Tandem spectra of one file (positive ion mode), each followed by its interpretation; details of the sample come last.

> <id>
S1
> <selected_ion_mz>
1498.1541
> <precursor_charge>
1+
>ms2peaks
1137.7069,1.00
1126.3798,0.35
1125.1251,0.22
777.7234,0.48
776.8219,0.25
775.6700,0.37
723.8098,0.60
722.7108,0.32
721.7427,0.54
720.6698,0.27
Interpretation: Tentative composition C82H164NO17P2+. What was isolated is the M+1 isotope of that ion. RT 3453 s.

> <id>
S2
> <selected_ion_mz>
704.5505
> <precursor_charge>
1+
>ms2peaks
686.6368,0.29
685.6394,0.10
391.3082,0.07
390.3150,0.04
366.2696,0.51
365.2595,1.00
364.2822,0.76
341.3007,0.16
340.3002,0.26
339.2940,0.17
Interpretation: Tentative composition C39H77NO7P+. What was isolated is the M+2 isotope of that ion. RT 3461 s.

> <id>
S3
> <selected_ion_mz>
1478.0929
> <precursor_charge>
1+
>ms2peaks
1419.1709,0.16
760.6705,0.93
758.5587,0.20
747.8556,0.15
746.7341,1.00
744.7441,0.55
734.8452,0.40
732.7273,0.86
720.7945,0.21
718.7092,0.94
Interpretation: Tentative composition C82H156N2NaO14P2+. Another ion of the same compound would help confirm this. Some main peaks are unassigned, so the spectrum may be mixed. RT 3461 s.

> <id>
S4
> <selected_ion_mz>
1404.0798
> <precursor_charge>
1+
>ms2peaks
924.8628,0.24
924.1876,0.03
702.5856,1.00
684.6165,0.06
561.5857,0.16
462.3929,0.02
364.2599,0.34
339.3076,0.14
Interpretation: Ion formula C78H153N2O14P2+; adduct and structure open. Another ion of the same compound would help confirm this. Some main peaks are unassigned, so the spectrum may be mixed. RT 3464 s.

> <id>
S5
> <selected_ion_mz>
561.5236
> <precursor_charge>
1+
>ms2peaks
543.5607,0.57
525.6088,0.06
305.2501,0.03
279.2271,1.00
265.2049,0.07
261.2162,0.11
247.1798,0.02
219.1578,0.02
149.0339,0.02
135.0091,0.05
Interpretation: Tentative composition C37H69O3+. A better scan would help confirm this. Some main peaks are unassigned, so the spectrum may be mixed. RT 3466 s.

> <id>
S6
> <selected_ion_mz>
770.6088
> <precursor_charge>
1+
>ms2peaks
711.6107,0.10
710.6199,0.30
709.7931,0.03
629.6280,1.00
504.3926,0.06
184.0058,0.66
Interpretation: Tentative composition C44H85NO7P+. A better scan would help confirm this. RT 3471 s.

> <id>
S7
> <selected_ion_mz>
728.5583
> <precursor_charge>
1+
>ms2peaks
710.6234,0.12
587.5933,0.03
390.2993,1.00 = C24H40NO3+
339.3301,0.22
Interpretation: Tentatively the lipid PE 36:1 (C41H80NO8P, [M+H-H2O]+). A better scan would help confirm this. RT 3473 s.

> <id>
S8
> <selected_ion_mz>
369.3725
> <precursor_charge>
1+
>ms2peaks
369.3724,1.00 = C24H49O2+ (precursor)
149.1327,0.44 = C11H17+
139.1120,0.38 = C9H15O+
135.1171,0.46 = C10H15+
125.0963,0.33 = C8H13O+
121.1013,0.41 = C9H13+
117.0910,0.44 = C6H13O2+
103.0754,0.89 = C5H11O2+
97.1011,0.51 = C7H13+
95.0854,0.41 = C7H11+
Interpretation: Tentative composition C24H49O2+. Class: Fatty Acyls. RT 3480 s.

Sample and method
Sample origin: Homo sapiens
MS platform: LTQ Orbitrap Velos
Preparation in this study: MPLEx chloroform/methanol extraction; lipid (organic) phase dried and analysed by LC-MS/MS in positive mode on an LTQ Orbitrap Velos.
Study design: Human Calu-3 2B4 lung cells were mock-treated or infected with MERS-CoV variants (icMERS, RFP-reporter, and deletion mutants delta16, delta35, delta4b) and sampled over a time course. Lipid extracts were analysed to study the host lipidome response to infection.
Material: Calu-3 2B4 cells
Time: 12 hours
Treatment: mock infection
Method: lipidomics, positive mode
Project: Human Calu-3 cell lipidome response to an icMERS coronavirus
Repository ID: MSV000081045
